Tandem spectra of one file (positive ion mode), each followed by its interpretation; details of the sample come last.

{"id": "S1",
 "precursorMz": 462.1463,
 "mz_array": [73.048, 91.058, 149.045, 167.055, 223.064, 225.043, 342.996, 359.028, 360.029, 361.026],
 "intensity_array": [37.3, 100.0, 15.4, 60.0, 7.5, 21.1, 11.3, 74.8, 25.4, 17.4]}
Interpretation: Reads as siloxane background ion. tR 1.2 min.

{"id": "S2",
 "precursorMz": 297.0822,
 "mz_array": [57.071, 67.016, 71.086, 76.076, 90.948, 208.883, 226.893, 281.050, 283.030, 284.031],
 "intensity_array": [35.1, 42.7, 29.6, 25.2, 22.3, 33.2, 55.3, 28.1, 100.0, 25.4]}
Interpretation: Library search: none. No formula scored well. Fragments with one fitting formula: 76.076 C3H10NO+, 71.086 C5H11+, 57.071 C4H9+. tR 1.3 min.

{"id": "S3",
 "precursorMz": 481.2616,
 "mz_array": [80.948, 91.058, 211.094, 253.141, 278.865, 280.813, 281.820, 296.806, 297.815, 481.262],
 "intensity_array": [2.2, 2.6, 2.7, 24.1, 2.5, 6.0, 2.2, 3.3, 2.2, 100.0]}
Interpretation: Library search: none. No formula scored well. tR 1.3 min.

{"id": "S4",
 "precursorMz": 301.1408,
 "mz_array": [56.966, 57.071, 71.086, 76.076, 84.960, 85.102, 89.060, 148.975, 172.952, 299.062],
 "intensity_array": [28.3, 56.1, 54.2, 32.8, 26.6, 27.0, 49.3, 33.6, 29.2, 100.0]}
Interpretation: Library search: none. No formula scored well. Fragments with one fitting formula: 89.060 C4H9O2+, 85.102 C6H13+, 76.076 C3H10NO+, 71.086 C5H11+, 57.071 C4H9+. tR 1.3 min.

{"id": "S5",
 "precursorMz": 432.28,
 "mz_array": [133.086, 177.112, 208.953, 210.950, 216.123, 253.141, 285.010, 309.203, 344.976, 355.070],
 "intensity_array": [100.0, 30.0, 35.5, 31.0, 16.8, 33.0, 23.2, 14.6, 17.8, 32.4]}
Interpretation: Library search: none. No formula scored well. Fragments with one fitting formula: 133.086 C6H13O3+. tR 1.3 min.

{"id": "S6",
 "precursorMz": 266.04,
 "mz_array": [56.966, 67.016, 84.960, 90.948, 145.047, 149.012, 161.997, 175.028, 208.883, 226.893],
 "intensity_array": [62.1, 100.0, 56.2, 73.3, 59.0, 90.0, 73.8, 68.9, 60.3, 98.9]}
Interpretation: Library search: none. No formula scored well. tR 1.3 min.

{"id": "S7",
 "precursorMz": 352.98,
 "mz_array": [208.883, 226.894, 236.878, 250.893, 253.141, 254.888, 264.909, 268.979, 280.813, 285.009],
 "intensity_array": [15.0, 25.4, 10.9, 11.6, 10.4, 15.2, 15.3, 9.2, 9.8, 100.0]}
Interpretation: Reads as inorganic or metal-containing ion. tR 1.3 min.

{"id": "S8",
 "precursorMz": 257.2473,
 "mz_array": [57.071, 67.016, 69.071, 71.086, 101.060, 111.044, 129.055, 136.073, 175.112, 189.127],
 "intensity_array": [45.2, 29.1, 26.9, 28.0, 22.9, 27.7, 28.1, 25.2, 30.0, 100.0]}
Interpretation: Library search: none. No formula scored well. Fragments with one fitting formula: 101.060 C5H9O2+, 71.086 C5H11+, 69.071 C5H9+. tR 1.3 min.

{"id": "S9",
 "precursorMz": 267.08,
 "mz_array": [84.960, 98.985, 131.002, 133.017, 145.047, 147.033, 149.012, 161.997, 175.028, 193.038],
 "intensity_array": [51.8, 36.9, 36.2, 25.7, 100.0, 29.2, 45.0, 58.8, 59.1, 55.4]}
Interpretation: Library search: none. No formula scored well. tR 1.3 min.

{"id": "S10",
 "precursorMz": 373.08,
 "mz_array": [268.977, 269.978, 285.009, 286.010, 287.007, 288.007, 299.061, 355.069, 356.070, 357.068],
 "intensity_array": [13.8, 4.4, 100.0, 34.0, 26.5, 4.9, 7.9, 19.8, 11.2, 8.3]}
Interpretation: Reads as siloxane background ion. tR 1.3 min.

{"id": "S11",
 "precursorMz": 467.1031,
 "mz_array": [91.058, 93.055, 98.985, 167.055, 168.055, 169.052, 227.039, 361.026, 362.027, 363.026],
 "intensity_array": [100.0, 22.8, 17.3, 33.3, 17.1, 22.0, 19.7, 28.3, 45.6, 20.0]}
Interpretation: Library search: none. No formula scored well. Fragments with one fitting formula: 169.052 C9H5N4+, 93.055 C3H9O3+. tR 1.3 min.

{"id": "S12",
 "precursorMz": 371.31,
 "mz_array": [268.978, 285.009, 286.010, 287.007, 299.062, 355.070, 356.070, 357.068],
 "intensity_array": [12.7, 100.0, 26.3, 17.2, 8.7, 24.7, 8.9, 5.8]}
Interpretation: Reads as siloxane background ion. tR 1.3 min.

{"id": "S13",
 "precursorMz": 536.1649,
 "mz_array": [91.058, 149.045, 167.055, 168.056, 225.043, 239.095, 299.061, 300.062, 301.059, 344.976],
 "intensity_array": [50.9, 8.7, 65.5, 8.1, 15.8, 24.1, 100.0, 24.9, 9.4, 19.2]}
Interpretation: Reads as siloxane background ion. tR 1.3 min.

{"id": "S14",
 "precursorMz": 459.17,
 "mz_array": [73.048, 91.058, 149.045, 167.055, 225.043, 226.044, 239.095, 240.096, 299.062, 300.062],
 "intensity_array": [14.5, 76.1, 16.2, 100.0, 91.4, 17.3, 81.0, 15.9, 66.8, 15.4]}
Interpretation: Reads as siloxane background ion. tR 1.3 min.

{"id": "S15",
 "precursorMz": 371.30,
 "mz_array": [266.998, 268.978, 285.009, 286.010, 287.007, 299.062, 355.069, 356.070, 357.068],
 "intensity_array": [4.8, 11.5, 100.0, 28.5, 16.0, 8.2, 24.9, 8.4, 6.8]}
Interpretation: Reads as siloxane background ion. tR 1.3 min.

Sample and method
Source: Theonella swinhoei
Instrument: Q Exactive
Study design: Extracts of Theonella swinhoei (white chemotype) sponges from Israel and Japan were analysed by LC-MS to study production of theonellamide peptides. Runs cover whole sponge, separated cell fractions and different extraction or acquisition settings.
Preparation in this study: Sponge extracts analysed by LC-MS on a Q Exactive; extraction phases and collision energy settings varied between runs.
Dataset: Theonella swinhoei (white chemotype)
Accession: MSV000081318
